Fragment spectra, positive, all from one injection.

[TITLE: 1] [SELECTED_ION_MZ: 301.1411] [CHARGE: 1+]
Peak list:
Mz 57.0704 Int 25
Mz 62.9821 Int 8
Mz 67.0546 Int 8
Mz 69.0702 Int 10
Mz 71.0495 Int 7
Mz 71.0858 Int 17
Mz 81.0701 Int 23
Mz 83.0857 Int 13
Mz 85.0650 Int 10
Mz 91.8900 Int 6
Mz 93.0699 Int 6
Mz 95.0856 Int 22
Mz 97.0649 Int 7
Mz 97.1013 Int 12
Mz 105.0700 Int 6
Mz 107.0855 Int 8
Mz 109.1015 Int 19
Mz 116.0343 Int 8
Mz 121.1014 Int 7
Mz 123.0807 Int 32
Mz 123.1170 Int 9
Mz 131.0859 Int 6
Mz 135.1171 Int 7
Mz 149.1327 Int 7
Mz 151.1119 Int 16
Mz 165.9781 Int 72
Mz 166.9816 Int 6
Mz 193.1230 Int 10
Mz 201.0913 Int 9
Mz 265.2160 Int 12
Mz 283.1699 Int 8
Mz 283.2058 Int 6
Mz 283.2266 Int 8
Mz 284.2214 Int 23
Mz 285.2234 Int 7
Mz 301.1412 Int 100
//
Ion formula C16H22NaO4+; adduct and structure open. Class: Benzene and substituted derivatives. This ion alone may not settle the call. RT = 349 s.
Peak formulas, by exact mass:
  57.0704 = C4H9+
  67.0546 = C5H7+
  69.0702 = C5H9+
  71.0495 = C4H7O+
  71.0858 = C5H11+
  81.0701 = C6H9+
  83.0857 = C6H11+
  85.0650 = C5H9O+
  93.0699 = C7H9+
  95.0856 = C7H11+
  97.0649 = C6H9O+
  97.1013 = C7H13+
  105.0700 = C8H9+
  107.0855 = C8H11+
  109.1015 = C8H13+
  123.0807 = C8H11O+
  123.1170 = C9H15+
  131.0859 = C10H11+
  135.1171 = C10H15+
  149.1327 = C11H17+
  151.1119 = C10H15O+
  193.1230 = C12H17O2+
  201.0913 = C13H13O2+
  301.1412 = precursor

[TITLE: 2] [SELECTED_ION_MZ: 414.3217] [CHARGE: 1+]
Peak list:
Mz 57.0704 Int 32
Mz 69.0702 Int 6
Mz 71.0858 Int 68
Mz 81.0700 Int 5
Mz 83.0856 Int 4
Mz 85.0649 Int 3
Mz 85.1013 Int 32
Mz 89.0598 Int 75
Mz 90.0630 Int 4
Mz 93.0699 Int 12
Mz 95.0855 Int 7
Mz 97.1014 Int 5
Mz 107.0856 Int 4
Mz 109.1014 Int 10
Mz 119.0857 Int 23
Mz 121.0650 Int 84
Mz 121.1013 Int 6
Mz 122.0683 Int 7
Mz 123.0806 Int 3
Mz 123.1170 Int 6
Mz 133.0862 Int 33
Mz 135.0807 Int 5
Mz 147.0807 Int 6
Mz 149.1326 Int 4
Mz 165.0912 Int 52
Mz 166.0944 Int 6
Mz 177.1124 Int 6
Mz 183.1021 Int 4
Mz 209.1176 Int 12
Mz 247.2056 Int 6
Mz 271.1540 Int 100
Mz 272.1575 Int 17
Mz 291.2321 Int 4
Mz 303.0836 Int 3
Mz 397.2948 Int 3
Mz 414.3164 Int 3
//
[M+NH4]+ of C23H40O5; a weak lead is nonoxynol 4, CCCCCCCCCc1ccc(OCCOCCOCCOCCO)cc1 or something close to it. RT = 349 s.
Ranked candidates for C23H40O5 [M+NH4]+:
  0.30 CCCCCCC(C)(C)c1ccc(OCCOCCOCCOCCO)cc1
  0.19 nonoxynol 4, CCCCCCCCCc1ccc(OCCOCCOCCOCCO)cc1
  0.51 other
Peak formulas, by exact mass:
  57.0704 = C4H9+
  69.0702 = C5H9+
  71.0858 = C5H11+
  81.0700 = C6H9+
  83.0856 = C6H11+
  85.1013 = C6H13+
  93.0699 = C7H9+
  95.0855 = C7H11+
  97.1014 = C7H13+
  109.1014 = C8H13+
  119.0857 = C9H11+
  121.0650 = C8H9O+
  123.1170 = C9H15+
  135.0807 = C9H11O+
  147.0807 = C10H11O+
  165.0912 = C10H13O2+
  183.1021 = C10H15O3+
  209.1176 = C12H17O3+
  271.1540 = C14H23O5+

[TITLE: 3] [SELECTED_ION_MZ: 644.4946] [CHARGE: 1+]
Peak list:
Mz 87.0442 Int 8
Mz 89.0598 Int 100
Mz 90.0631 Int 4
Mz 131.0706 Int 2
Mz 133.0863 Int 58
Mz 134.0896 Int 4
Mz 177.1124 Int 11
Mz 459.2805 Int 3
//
Likely formula C32H66O11 ([M+NH4]+, ion C32H70NO11+). Class: Organooxygen compounds. RT = 350 s.
Ranked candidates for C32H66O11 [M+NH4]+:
  0.37 CCCCCCCCCCCCOCCOCCOCCOCCOCCOCCOCCOCCOCCOCCO
  0.06 CC(C)CC(C)CC(CC(C)C)OCCOCCOCCOCCOCCOCCOCCOCCOCCOCCO
  0.04 CCCCCCCCCCC(C)OCCOCCOCCOCCOCCOCCOCCOCCOCCOCCO (in silico)
  0.53 other
Peak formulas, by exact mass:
  87.0442 = C4H7O2+
  89.0598 = C4H9O2+
  133.0863 = C6H13O3+
  177.1124 = C8H17O4+

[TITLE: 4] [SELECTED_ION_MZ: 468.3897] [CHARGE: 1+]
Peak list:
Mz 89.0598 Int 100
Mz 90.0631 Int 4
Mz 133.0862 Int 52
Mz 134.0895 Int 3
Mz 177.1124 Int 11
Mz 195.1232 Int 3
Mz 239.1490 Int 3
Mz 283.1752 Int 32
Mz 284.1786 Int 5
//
Likely formula C24H50O7 ([M+NH4]+, ion C24H54NO7+). Class: Organooxygen compounds. RT = 353 s.
Ranked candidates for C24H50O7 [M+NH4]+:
  0.15 Hexaethylene glycol monododecyl ether, CCCCCCCCCCCCOCCOCCOCCOCCOCCOCCO
  0.05 CCCCCCCCCCC(C)OCCOCCOCCOCCOCCOCCO (in silico)
  0.04 CCCCCCCC(CCCC)OCCOCCOCCOCCOCCOCCO
  0.76 other
Peak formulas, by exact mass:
  283.1752 = C12H27O7+

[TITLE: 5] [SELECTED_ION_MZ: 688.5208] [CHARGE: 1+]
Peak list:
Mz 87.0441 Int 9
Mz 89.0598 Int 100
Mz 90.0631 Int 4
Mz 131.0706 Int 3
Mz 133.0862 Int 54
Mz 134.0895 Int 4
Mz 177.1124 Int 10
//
Likely formula C34H70O12 ([M+NH4]+, ion C34H74NO12+). Class: Organooxygen compounds. RT = 349 s.
Ranked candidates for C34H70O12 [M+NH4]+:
  0.36 CCCCCCCCCCCCOCCOCCOCCOCCOCCOCCOCCOCCOCCOCCOCCO
  0.04 CCCCCCCCCCC(C)OCCOCCOCCOCCOCCOCCOCCOCCOCCOCCOCCO (in silico)
  0.60 other
Peak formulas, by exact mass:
  87.0441 = C4H7O2+
  89.0598 = C4H9O2+
  133.0862 = C6H13O3+
  177.1124 = C8H17O4+

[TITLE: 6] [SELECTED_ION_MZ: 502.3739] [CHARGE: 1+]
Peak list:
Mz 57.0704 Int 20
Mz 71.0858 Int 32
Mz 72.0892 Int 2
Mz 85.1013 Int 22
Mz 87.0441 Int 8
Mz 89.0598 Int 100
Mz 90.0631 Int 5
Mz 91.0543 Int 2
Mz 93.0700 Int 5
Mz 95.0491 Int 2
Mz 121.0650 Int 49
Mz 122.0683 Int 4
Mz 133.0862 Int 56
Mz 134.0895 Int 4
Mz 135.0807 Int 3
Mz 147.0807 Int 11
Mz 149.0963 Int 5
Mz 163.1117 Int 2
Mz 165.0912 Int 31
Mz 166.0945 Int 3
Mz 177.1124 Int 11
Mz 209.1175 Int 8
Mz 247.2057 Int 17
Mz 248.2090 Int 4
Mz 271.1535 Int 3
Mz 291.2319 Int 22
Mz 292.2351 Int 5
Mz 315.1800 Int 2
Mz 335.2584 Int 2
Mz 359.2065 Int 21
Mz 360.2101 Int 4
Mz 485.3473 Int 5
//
[M+NH4]+ of C27H48O7; a weak lead is CCCCCCCCCc1ccc(OCCOCCOCCOCCOCCOCCO)cc1 or something close to it. Class: Benzene and substituted derivatives. RT = 352 s.
Ranked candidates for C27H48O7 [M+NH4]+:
  0.21 CCCCCCC(C)(C)c1ccc(OCCOCCOCCOCCOCCOCCO)cc1
  0.14 CCCCCCCCCc1ccc(OCCOCCOCCOCCOCCOCCO)cc1
  0.65 other
Peak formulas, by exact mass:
  57.0704 = C4H9+
  71.0858 = C5H11+
  85.1013 = C6H13+
  87.0441 = C4H7O2+
  93.0700 = C7H9+
  121.0650 = C8H9O+
  147.0807 = C10H11O+
  149.0963 = C10H13O+
  165.0912 = C10H13O2+
  209.1175 = C12H17O3+
  247.2057 = C17H27O+
  359.2065 = C18H31O7+
  485.3473 = C27H49O7+ (loss of NH3)

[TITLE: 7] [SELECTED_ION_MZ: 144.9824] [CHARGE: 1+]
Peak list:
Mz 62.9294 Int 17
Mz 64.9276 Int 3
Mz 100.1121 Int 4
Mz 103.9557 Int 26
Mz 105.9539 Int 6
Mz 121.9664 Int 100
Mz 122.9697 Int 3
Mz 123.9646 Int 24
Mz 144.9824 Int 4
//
Likely inorganic or metal-containing ion. RT = 348 s

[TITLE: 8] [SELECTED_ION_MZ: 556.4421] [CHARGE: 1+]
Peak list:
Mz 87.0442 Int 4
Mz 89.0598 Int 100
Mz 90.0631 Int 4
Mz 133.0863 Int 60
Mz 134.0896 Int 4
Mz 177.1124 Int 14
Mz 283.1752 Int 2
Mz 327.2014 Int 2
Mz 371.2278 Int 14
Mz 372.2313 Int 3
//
Likely Octaethylene glycol monododecyl ether, CCCCCCCCCCCCOCCOCCOCCOCCOCCOCCOCCOCCO or a close isomer (C28H58O9, [M+NH4]+). Class: Organooxygen compounds. RT = 353 s.
Ranked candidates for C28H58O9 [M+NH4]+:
  0.74 Octaethylene glycol monododecyl ether, CCCCCCCCCCCCOCCOCCOCCOCCOCCOCCOCCOCCO
  0.26 other
Peak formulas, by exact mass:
  89.0598 = C4H9O2+
  133.0863 = C6H13O3+
  177.1124 = C8H17O4+
  371.2278 = C16H35O9+

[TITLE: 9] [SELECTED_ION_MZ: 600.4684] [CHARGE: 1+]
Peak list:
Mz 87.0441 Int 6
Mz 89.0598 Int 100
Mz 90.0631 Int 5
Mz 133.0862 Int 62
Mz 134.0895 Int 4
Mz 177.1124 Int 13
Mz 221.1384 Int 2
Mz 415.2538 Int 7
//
Likely Polidocanol, CCCCCCCCCCCCOCCOCCOCCOCCOCCOCCOCCOCCOCCO or a close isomer (C30H62O10, [M+NH4]+). Class: Organooxygen compounds. RT = 351 s.
Ranked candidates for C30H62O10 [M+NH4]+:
  0.86 Polidocanol, CCCCCCCCCCCCOCCOCCOCCOCCOCCOCCOCCOCCOCCO
  0.14 other
Peak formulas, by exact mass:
  87.0441 = C4H7O2+
  89.0598 = C4H9O2+
  133.0862 = C6H13O3+
  177.1124 = C8H17O4+
  415.2538 = C18H39O10+

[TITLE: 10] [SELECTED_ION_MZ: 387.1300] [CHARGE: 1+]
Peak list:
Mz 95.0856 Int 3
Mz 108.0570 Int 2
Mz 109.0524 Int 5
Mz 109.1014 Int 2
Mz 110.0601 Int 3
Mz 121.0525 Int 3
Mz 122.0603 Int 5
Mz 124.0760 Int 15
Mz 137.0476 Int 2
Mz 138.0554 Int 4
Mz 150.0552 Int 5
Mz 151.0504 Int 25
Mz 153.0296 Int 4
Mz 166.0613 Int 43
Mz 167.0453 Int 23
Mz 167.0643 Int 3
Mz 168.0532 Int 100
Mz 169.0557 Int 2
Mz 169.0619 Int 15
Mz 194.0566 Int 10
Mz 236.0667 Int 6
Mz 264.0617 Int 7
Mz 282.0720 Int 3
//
[M+H]+ of C18H18N4O6; a weak lead is COc1ccc(N=NC(C(C)=O)C(=O)Nc2ccccc2OC)c([N+](=O)[O-])c1 or something close to it. RT = 352 s.
Ranked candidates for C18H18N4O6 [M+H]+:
  0.33 COc1ccc(N=NC(C(C)=O)C(=O)Nc2ccccc2OC)c([N+](=O)[O-])c1
  0.23 COc1cc([N+](=O)[O-])ccc1N=NC(C(C)=O)C(=O)Nc1ccccc1OC
  0.44 other
Peak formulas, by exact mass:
  122.0603 = C7H8NO+
  124.0760 = C7H10NO+
  150.0552 = C8H8NO2+
  151.0504 = C7H7N2O2+
  153.0296 = C6H5N2O3+
  166.0613 = C7H8N3O2+
  167.0453 = C7H7N2O3+
  168.0532 = C7H8N2O3+•
  169.0619 = C7H9N2O3+
  194.0566 = C8H8N3O3+
  236.0667 = C10H10N3O4+
  264.0617 = C11H10N3O5+

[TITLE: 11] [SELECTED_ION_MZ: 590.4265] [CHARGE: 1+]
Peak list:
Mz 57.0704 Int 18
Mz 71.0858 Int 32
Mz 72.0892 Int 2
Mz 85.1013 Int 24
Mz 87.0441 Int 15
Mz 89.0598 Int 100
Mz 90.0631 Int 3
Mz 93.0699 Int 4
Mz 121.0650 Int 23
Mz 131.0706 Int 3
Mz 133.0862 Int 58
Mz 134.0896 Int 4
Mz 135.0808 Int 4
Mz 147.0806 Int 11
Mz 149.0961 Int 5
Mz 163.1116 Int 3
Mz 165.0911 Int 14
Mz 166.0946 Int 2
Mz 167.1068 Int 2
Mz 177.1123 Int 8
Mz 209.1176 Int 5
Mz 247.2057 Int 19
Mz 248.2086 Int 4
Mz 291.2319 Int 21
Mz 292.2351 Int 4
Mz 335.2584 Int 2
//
[M+NH4]+ of C31H56O9; a weak lead is CCCCCCCCCc1ccc(OCCOCCOCCOCCOCCOCCOCCOCCO)cc1 or something close to it. Class: Phenol ethers. RT = 349 s.
Ranked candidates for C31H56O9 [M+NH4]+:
  0.42 CCCCCCCCCc1ccc(OCCOCCOCCOCCOCCOCCOCCOCCO)cc1
  0.07 CCCCCCC(C)(C)c1ccc(OCCOCCOCCOCCOCCOCCOCCOCCO)cc1
  0.03 CCC(C)CCC(CC)c1ccc(OCCOCCOCCOCCOCCOCCOCCOCCO)cc1
  0.48 other
Peak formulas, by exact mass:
  57.0704 = C4H9+
  71.0858 = C5H11+
  85.1013 = C6H13+
  87.0441 = C4H7O2+
  121.0650 = C8H9O+
  135.0808 = C9H11O+
  147.0806 = C10H11O+
  149.0961 = C10H13O+
  165.0911 = C10H13O2+
  209.1176 = C12H17O3+
  247.2057 = C17H27O+
  291.2319 = C19H31O2+

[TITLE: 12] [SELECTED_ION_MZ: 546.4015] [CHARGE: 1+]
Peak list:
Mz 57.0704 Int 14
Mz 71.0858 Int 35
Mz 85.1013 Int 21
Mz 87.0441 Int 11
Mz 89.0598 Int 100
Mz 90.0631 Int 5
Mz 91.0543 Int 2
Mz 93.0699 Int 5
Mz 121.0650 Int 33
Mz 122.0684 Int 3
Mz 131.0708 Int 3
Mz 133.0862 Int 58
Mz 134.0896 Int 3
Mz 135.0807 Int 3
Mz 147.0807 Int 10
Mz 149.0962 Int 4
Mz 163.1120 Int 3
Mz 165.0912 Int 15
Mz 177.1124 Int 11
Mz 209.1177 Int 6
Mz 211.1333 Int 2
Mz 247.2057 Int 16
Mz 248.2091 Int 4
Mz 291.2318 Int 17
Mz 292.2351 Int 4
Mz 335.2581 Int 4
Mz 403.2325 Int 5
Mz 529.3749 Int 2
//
[M+NH4]+ of C29H52O8; a weak lead is CCCCCCCCCc1ccc(OCCOCCOCCOCCOCCOCCOCCO)cc1 or something close to it. Class: Benzene and substituted derivatives. RT = 350 s.
Ranked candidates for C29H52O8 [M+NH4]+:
  0.22 CCCCCCCCCc1ccc(OCCOCCOCCOCCOCCOCCOCCO)cc1
  0.18 CCCCCCC(C)(C)c1ccc(OCCOCCOCCOCCOCCOCCOCCO)cc1
  0.60 other
Peak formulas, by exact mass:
  57.0704 = C4H9+
  71.0858 = C5H11+
  85.1013 = C6H13+
  87.0441 = C4H7O2+
  93.0699 = C7H9+
  121.0650 = C8H9O+
  147.0807 = C10H11O+
  149.0962 = C10H13O+
  165.0912 = C10H13O2+
  209.1177 = C12H17O3+
  247.2057 = C17H27O+
  291.2318 = C19H31O2+
  403.2325 = C20H35O8+

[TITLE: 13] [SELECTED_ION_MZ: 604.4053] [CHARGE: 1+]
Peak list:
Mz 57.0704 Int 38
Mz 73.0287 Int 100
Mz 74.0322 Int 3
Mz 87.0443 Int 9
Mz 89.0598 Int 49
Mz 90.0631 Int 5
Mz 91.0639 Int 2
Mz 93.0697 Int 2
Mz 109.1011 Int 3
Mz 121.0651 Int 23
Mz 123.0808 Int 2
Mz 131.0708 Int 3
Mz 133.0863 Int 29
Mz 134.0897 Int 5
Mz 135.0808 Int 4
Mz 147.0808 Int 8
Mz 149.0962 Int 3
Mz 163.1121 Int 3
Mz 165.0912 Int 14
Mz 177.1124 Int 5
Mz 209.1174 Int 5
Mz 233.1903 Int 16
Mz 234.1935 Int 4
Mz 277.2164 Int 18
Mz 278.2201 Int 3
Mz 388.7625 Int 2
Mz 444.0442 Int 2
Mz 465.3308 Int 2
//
Likely formula C31H54O10 ([M+NH4]+, ion C31H58NO10+). RT = 354 s.
Ranked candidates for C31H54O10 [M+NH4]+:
  0.17 CC(C)(C)CC(C)(C)c1ccc(OCCOCCOCCOCCOCCOCCOCCOCCOC=O)cc1 (in silico)
  0.83 other
Peak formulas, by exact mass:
  57.0704 = C4H9+
  73.0287 = C3H5O2+
  87.0443 = C4H7O2+
  89.0598 = C4H9O2+
  121.0651 = C8H9O+
  133.0863 = C6H13O3+
  147.0808 = C10H11O+
  165.0912 = C10H13O2+
  177.1124 = C8H17O4+
  209.1174 = C12H17O3+
  233.1903 = C16H25O+
  277.2164 = C18H29O2+

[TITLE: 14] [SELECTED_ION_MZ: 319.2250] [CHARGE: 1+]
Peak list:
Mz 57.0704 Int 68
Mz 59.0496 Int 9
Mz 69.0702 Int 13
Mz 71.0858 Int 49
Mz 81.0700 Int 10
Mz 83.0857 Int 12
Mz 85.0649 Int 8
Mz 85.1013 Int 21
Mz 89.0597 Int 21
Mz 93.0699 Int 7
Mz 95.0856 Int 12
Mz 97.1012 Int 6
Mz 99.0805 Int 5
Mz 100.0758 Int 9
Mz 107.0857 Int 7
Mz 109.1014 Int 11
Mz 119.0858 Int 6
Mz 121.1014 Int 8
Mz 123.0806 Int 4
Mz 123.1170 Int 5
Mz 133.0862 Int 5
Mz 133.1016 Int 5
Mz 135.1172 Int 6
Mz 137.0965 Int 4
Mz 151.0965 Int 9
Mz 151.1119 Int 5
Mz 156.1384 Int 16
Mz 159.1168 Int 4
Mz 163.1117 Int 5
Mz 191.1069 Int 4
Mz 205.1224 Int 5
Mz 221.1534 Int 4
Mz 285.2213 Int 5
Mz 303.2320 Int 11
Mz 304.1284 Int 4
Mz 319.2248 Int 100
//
Likely formula C18H32O3 ([M+Na]+, ion C18H32NaO3+). RT = 348 s.
Peak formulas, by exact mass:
  57.0704 = C4H9+
  59.0496 = C3H7O+
  69.0702 = C5H9+
  71.0858 = C5H11+
  81.0700 = C6H9+
  83.0857 = C6H11+
  85.0649 = C5H9O+
  85.1013 = C6H13+
  93.0699 = C7H9+
  95.0856 = C7H11+
  97.1012 = C7H13+
  99.0805 = C6H11O+
  107.0857 = C8H11+
  109.1014 = C8H13+
  119.0858 = C9H11+
  123.0806 = C8H11O+
  123.1170 = C9H15+
  133.1016 = C10H13+
  135.1172 = C10H15+
  137.0965 = C9H13O+
  151.1119 = C10H15O+
  159.1168 = C12H15+
  163.1117 = C11H15O+
  221.1534 = C14H21O2+ (loss of C4H11NaO)
  319.2248 = precursor

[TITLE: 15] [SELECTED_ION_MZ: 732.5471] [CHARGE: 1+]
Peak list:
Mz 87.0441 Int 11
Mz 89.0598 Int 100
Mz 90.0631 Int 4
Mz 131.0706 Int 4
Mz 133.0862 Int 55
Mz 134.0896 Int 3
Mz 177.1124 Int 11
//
[M+NH4]+ of C36H74O13; a weak lead is CCCCCCCCCCCCOCCOCCOCCOCCOCCOCCOCCOCCOCCOCCOCCOCCO or something close to it. RT = 348 s.
Ranked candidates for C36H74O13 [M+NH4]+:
  0.53 CCCCCCCCCCCCOCCOCCOCCOCCOCCOCCOCCOCCOCCOCCOCCOCCO
  0.47 other
Peak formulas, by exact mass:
  87.0441 = C4H7O2+
  89.0598 = C4H9O2+
  133.0862 = C6H13O3+
  177.1124 = C8H17O4+

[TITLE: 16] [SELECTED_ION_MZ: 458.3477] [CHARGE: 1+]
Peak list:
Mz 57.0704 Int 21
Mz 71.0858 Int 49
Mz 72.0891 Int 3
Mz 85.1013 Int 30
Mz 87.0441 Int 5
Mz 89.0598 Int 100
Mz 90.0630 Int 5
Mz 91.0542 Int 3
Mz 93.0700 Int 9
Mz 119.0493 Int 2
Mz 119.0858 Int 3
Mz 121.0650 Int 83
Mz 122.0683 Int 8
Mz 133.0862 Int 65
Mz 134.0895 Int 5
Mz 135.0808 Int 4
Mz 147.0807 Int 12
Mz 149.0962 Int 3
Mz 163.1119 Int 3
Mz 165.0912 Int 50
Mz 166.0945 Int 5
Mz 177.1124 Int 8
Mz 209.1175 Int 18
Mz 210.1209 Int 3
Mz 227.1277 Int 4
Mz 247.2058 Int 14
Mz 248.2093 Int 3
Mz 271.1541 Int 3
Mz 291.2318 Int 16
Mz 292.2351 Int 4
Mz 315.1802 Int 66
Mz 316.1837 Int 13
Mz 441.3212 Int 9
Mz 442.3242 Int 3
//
[M+NH4]+ of C25H44O6; a weak lead is CCCCCCCCCc1ccc(OCCOCCOCCOCCOCCO)cc1 or something close to it. Class: Benzene and substituted derivatives. RT = 353 s.
Ranked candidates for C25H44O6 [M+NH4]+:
  0.28 CCCCCCC(C)(C)c1ccc(OCCOCCOCCOCCOCCO)cc1
  0.14 CCCCCCCCCc1ccc(OCCOCCOCCOCCOCCO)cc1
  0.58 other
Peak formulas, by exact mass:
  57.0704 = C4H9+
  71.0858 = C5H11+
  85.1013 = C6H13+
  87.0441 = C4H7O2+
  93.0700 = C7H9+
  121.0650 = C8H9O+
  147.0807 = C10H11O+
  165.0912 = C10H13O2+
  209.1175 = C12H17O3+
  227.1277 = C12H19O4+
  247.2058 = C17H27O+
  315.1802 = C16H27O6+
  441.3212 = C25H45O6+ (loss of NH3)

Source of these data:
Acquired on: Q Exactive
Run type: blank
Project: Mono-Colonized GF Reporter Mice
